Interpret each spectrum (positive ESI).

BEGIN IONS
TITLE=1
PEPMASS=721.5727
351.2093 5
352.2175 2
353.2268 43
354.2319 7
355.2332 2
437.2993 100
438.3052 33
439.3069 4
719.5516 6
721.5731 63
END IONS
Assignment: Candidate ion formulas, none certain: C42H77N2O7+ (92% of fragment height). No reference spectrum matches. RT = 10.6 min

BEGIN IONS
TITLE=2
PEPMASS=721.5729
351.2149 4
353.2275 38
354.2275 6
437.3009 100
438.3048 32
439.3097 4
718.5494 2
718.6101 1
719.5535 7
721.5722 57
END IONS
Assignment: Candidate ion formulas, none certain: C40H82O8P+ (94% of fragment height). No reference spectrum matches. RT = 10.6 min

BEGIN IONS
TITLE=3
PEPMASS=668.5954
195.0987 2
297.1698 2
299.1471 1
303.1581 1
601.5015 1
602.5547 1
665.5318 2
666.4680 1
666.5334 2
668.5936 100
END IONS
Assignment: Ion formula probably C44H78NO3+. A better scan would help confirm this. RT = 10.6 min

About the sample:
Source given for the study: animalia
Acquired on: maXis
Preparation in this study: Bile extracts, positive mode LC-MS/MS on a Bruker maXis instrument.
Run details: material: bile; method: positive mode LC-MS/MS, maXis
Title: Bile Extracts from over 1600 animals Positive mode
Keywords: Bile Acids, Animals, Bile Salts
